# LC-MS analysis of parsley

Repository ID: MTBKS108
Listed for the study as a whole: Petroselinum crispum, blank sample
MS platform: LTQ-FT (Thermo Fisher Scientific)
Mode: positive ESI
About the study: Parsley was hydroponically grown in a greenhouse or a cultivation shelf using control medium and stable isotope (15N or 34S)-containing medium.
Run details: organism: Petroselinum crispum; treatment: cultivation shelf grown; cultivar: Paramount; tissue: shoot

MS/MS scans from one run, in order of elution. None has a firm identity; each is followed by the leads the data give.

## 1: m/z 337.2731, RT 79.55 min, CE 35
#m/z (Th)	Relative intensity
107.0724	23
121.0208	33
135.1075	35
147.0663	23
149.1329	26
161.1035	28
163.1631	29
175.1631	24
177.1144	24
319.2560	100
Fragments with one fitting formula: 149.1329 C11H17+.

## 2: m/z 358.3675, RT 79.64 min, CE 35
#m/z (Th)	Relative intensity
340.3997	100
Tentative composition C22H48NO2+. This scan alone may not settle the call. Some main peaks are unassigned, so the spectrum may be mixed.

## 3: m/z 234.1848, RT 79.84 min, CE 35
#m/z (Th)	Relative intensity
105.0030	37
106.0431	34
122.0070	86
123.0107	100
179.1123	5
Tentative composition C15H24NO+. Some main peaks are unassigned, so the spectrum may be mixed.

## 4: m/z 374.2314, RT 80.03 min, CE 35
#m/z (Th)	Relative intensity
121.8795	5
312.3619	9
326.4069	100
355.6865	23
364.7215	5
Tentative composition C22H32NO4+. This scan alone may not settle the call. Some main peaks are unassigned, so the spectrum may be mixed. The spectrum may be mixed.

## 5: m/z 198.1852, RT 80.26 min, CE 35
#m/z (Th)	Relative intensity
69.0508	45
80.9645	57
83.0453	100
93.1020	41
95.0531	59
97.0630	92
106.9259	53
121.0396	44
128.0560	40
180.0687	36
Tentative composition C12H24NO+. Some main peaks are unassigned, so the spectrum may be mixed. The spectrum may be mixed.

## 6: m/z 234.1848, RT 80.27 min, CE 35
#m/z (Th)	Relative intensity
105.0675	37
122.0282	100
Tentative composition C15H24NO+. This scan alone may not settle the call. Some main peaks are unassigned, so the spectrum may be mixed.

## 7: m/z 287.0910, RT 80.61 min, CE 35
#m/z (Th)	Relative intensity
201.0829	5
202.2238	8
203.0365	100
Tentative composition C16H15O5+. This scan alone may not settle the call. Some main peaks are unassigned, so the spectrum may be mixed.

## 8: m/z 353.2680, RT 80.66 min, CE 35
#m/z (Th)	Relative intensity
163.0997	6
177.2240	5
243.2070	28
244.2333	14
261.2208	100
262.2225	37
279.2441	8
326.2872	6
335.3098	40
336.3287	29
Tentative composition C21H37O4+. The call may need more than this one scan. Some main peaks are unassigned, so the spectrum may be mixed.

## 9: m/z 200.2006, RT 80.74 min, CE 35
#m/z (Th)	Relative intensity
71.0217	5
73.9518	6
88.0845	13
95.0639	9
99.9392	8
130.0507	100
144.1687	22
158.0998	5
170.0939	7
Tentative composition C12H26NO+. Some main peaks are unassigned, so the spectrum may be mixed.

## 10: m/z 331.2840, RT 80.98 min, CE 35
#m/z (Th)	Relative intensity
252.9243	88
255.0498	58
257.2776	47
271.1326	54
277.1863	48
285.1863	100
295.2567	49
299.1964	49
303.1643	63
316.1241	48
Tentative composition C19H39O4+. This scan alone may not settle the call. Some main peaks are unassigned, so the spectrum may be mixed.

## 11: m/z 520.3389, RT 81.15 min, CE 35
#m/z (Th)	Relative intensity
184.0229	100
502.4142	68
Tentative composition C26H51NO7P+. This scan alone may not settle the call.

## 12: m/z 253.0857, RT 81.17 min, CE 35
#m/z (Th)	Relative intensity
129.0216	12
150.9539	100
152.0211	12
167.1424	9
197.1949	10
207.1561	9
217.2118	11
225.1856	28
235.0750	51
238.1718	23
Tentative composition C16H13O3+. Some main peaks are unassigned, so the spectrum may be mixed.

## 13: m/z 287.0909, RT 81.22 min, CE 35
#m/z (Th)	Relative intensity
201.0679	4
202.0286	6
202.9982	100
Tentative composition C16H15O5+. This scan alone may not settle the call.
Possible structures for C16H14O5 [M+H]+ (probability): 0.19 Oxypeucedanin, CC1(C)OC1COc1c2ccoc2cc2oc(=O)ccc12 | 0.03 Pabulenol, C=C(C)C(O)COc1c2ccoc2cc2oc(=O)ccc12 | 0.78 something else

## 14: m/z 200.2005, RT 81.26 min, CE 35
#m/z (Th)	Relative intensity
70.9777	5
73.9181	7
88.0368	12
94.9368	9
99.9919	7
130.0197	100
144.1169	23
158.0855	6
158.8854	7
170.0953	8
Tentative composition C12H26NO+. Some main peaks are unassigned, so the spectrum may be mixed.

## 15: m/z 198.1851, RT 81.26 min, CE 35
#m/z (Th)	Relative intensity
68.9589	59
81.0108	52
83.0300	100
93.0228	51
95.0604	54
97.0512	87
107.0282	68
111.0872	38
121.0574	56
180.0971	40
Tentative composition C12H24NO+. Some main peaks are unassigned, so the spectrum may be mixed.

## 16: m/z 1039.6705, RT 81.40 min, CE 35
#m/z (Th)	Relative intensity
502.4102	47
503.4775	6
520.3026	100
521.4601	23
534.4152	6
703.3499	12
Tentative composition C52H101N2O14P2+. This ion alone may not settle the call. Some main peaks are unassigned, so the spectrum may be mixed.

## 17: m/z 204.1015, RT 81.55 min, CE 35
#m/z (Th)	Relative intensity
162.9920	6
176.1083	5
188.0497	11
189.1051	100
Tentative composition C12H14NO2+. This scan alone may not settle the call. Some main peaks are unassigned, so the spectrum may be mixed. The spectrum may be mixed.

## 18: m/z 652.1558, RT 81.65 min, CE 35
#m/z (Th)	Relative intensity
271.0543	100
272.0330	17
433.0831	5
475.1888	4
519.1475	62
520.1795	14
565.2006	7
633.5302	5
Ranked ion formulas (unconfirmed): C25H36NO15P2+ 0.10.

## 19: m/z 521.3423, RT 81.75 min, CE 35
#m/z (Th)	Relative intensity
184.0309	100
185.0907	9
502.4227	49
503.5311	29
Tentatively the lipid LPC 18:2 (C26H50NO7P, [M+H]+). What was isolated is the M+1 isotope of that ion.

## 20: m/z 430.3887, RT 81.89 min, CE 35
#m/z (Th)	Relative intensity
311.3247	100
Tentative composition C25H52NO4+. This scan alone may not settle the call. Some main peaks are unassigned, so the spectrum may be mixed.

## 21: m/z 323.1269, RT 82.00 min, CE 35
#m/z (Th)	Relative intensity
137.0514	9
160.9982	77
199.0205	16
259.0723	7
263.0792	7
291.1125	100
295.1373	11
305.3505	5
Tentative composition C20H19O4+. This scan alone may not settle the call. Some main peaks are unassigned, so the spectrum may be mixed.

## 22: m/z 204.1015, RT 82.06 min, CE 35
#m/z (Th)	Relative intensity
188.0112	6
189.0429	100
Ion formula C12H14NO2+; adduct and structure open. This scan alone may not settle the call. Some main peaks are unassigned, so the spectrum may be mixed. The spectrum may be mixed.

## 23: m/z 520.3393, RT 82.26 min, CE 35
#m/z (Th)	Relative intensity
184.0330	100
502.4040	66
Tentative composition C26H51NO7P+. This scan alone may not settle the call. Some main peaks are unassigned, so the spectrum may be mixed. The spectrum may be mixed.

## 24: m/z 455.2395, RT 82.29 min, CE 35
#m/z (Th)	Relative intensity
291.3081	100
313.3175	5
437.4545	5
Tentative composition C25H36NaO6+. This ion alone may not settle the call. Some main peaks are unassigned, so the spectrum may be mixed.

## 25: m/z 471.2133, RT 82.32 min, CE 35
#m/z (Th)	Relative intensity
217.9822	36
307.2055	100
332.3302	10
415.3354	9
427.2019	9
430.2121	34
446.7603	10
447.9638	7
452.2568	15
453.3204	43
Tentative composition C25H36KO6+. This ion alone may not settle the call.
Fragment ions: m/z 430.2121 C23H35KO5+• | m/z 307.2055 C22H27O+ (C3H9KO5 lost)

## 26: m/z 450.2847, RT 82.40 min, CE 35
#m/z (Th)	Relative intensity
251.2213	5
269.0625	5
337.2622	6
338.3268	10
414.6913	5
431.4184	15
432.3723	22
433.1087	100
Tentative composition C25H40NO6+. This ion alone may not settle the call. Some main peaks are unassigned, so the spectrum may be mixed.

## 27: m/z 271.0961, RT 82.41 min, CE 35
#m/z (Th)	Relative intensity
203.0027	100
Tentative composition C16H15O4+. This scan alone may not settle the call. Some main peaks are unassigned, so the spectrum may be mixed.

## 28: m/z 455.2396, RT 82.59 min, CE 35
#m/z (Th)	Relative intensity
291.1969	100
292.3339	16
Tentative composition C25H36NaO6+. This ion alone may not settle the call.

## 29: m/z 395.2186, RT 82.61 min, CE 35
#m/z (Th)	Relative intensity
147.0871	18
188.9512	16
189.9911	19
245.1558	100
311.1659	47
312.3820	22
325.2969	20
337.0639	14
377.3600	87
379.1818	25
Unassigned.

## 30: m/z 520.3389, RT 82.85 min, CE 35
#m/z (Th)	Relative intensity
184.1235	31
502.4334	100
Tentative composition C26H51NO7P+. This scan alone may not settle the call. Some main peaks are unassigned, so the spectrum may be mixed.
